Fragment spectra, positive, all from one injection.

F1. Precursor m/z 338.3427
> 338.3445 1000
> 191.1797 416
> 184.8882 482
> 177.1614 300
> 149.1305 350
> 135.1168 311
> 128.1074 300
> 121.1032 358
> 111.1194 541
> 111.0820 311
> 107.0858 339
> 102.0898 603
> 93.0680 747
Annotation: The ion is C22H44NO+. This scan alone may not settle the call. Some main peaks are unassigned, so the spectrum may be mixed. tR 592 s.

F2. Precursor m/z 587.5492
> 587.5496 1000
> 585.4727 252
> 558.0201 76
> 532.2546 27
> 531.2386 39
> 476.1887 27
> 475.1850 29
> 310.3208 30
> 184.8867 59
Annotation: The ion is C36H72N2NaO2+. This ion alone may not settle the call. tR 595 s.

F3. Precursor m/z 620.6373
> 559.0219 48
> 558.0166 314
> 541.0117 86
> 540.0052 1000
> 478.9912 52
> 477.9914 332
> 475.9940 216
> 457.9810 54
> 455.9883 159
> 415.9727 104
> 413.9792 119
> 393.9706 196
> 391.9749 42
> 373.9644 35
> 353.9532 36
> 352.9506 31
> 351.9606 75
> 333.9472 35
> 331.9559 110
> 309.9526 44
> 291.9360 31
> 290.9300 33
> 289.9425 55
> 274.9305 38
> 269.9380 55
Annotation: Likely inorganic or metal-containing ion. tR 595 s.

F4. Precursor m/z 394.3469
> 394.3485 1000 [C28H44N+ (precursor)]
> 251.1754 35
> 184.8908 44
> 134.0978 157 [C9H12N+]
Annotation: C28H44N+; most likely C28H43N as [M+H]+. No structure assigned. tR 597 s.
Possible structures for C28H43N [M+H]+ (probability): DODPA, CC(C)(C)CC(C)(C)c1ccc(Nc2ccc(C(C)(C)CC(C)(C)C)cc2)cc1: 0.18 | none of these: 0.82

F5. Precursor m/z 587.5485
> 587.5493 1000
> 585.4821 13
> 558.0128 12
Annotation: The ion is C36H72N2NaO2+. This ion alone may not settle the call. tR 601 s.

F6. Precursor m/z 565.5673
> 565.5671 70 [C36H73N2O2+ (precursor)]
> 328.3414 59
> 327.3378 219 [C20H43N2O+]
> 311.3147 226
> 310.3113 1000 [C20H40NO+]
> 309.3269 180 [C20H41N2+]
> 300.3099 52
> 299.3066 228 [C18H39N2O+]
> 283.2833 190
> 282.2801 988 [C18H36NO+]
> 281.2964 176 [C18H37N2+]
Annotation: Likely N-[2-(hexadecanoylamino)ethyl]octadecanamide, CCCCCCCCCCCCCCCCCC(=O)NCCNC(=O)CCCCCCCCCCCCCCC or a close isomer (C36H72N2O2, [M+H]+). Class: Fatty Acyls. tR 602 s.
Possible structures for C36H72N2O2 [M+H]+ (probability): N-[2-(hexadecanoylamino)ethyl]octadecanamide, CCCCCCCCCCCCCCCCCC(=O)NCCNC(=O)CCCCCCCCCCCCCCC: 0.73 | none of these: 0.27

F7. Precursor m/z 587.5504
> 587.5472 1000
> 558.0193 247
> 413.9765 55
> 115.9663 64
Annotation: The ion is C36H72N2NaO2+. This ion alone may not settle the call. tR 632 s.

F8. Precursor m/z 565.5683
> 565.5659 80 [C36H73N2O2+ (precursor)]
> 563.4115 35
> 563.3667 51
> 563.3033 35
> 562.3995 44
> 328.3405 56
> 327.3381 225 [C20H43N2O+]
> 311.3133 305
> 310.3120 961 [C20H40NO+]
> 309.3270 154 [C20H41N2+]
> 300.3123 57
> 299.3061 176 [C18H39N2O+]
> 284.2829 43
> 283.2833 157
> 282.2806 1000 [C18H36NO+]
> 281.2953 243 [C18H37N2+]
> 115.9655 31
Annotation: Likely N-[2-(hexadecanoylamino)ethyl]octadecanamide, CCCCCCCCCCCCCCCCCC(=O)NCCNC(=O)CCCCCCCCCCCCCCC or a close isomer (C36H72N2O2, [M+H]+). Class: Fatty Acyls. tR 635 s.
Possible structures for C36H72N2O2 [M+H]+ (probability): N-[2-(hexadecanoylamino)ethyl]octadecanamide, CCCCCCCCCCCCCCCCCC(=O)NCCNC(=O)CCCCCCCCCCCCCCC: 0.73 | none of these: 0.27

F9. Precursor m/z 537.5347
> 537.5393 41 [C34H69N2O2+ (precursor)]
> 535.3238 48
> 453.7850 78
> 408.7868 158
> 381.8029 62
> 371.1581 38
> 365.1597 46
> 363.7895 245
> 355.0667 33
> 336.8014 75
> 318.7902 261
> 309.1091 73
> 307.8014 45
> 300.3107 56
> 299.3057 135 [C18H39N2O+]
> 285.0071 39
> 284.2965 50 [C18H38NO+]
> 283.2845 234
> 282.2813 1000 [C18H36NO+]
> 281.2962 116 [C18H37N2+]
> 190.8762 36
> 115.9639 38
Annotation: [M+H]+ of C34H68N2O2; a weak lead is N-[2-(hexadecanoylamino)ethyl]hexadecanamide, CCCCCCCCCCCCCCCC(=O)NCCNC(=O)CCCCCCCCCCCCCCC or something close to it. Class: Fatty Acyls. tR 638 s.
Possible structures for C34H68N2O2 [M+H]+ (probability): N-[2-(hexadecanoylamino)ethyl]hexadecanamide, CCCCCCCCCCCCCCCC(=O)NCCNC(=O)CCCCCCCCCCCCCCC: 0.63 | none of these: 0.37

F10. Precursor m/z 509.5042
> 509.5047 49 [C32H65N2O2+ (precursor)]
> 507.3258 35
> 311.3154 55
> 310.3123 195 [C20H40NO+]
> 300.3113 33
> 299.3064 187 [C18H39N2O+]
> 283.2823 211
> 282.2797 994 [C18H36NO+]
> 281.2962 142 [C18H37N2+]
> 271.2745 146 [C16H35N2O+]
> 256.2581 35
> 255.2524 189
> 254.2491 1000 [C16H32NO+]
> 253.2645 136 [C16H33N2+]
> 243.2455 46 [C14H31N2O+]
> 227.2189 42
> 226.2181 229 [C14H28NO+]
Annotation: [M+H]+ of C32H64N2O2; a weak lead is N-[2-(tetradecanoylamino)ethyl]hexadecanamide, CCCCCCCCCCCCCCCC(=O)NCCNC(=O)CCCCCCCCCCCCC or something close to it. Class: Fatty Acyls. tR 643 s.
Possible structures for C32H64N2O2 [M+H]+ (probability): N-[2-(tetradecanoylamino)ethyl]hexadecanamide, CCCCCCCCCCCCCCCC(=O)NCCNC(=O)CCCCCCCCCCCCC: 0.50 | none of these: 0.50

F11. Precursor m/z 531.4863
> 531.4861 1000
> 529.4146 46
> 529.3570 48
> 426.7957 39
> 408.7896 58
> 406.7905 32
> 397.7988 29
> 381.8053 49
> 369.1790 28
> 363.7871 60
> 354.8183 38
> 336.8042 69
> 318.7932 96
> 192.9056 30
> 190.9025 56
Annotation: The ion is C32H64N2NaO2+. This ion alone may not settle the call. tR 645 s.

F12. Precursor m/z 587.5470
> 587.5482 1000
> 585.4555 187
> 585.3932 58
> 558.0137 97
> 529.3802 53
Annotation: Likely inorganic or metal-containing ion. This scan alone may not settle the call. tR 663 s.

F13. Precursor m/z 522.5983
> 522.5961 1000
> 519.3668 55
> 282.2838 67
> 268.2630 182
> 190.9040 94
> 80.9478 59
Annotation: Tentative composition C36H76N+. tR 664 s.

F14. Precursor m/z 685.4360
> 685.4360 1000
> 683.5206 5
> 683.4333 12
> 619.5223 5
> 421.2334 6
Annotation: The ion is C42H63NaO4P+. This ion alone may not settle the call. tR 677 s.

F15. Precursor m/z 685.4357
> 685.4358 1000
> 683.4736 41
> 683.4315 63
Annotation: The ion is C42H63NaO4P+. This ion alone may not settle the call. tR 685 s.

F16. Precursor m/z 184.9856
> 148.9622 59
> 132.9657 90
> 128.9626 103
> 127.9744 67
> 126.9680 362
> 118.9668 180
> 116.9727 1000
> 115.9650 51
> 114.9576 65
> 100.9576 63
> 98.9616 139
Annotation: Likely inorganic or metal-containing ion. tR 686 s.

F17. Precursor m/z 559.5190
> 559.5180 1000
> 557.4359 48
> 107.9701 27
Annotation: Likely inorganic or metal-containing ion. This scan alone may not settle the call. tR 688 s.

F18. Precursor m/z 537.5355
> 537.5328 36 [C34H69N2O2+ (precursor)]
> 300.3097 44
> 299.3062 175 [C18H39N2O+]
> 283.2847 235
> 282.2803 1000 [C18H36NO+]
> 281.2957 195 [C18H37N2+]
Annotation: [M+H]+ of C34H68N2O2; a weak lead is N-[2-(hexadecanoylamino)ethyl]hexadecanamide, CCCCCCCCCCCCCCCC(=O)NCCNC(=O)CCCCCCCCCCCCCCC or something close to it. Class: Fatty Acyls. tR 690 s.
Possible structures for C34H68N2O2 [M+H]+ (probability): N-[2-(hexadecanoylamino)ethyl]hexadecanamide, CCCCCCCCCCCCCCCC(=O)NCCNC(=O)CCCCCCCCCCCCCCC: 0.68 | none of these: 0.32

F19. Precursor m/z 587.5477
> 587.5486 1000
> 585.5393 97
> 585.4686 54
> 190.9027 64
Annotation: Likely inorganic or metal-containing ion. This scan alone may not settle the call. tR 695 s.

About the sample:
Species: Acinonyx jubatus
Acquired on: maXis
Study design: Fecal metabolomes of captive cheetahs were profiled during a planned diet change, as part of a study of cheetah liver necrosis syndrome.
Method: C18 UHPLC, maXis Q-TOF, positive mode
Extract: 50% methanol
Material: feces
Treatment: beef-only diet
Dataset: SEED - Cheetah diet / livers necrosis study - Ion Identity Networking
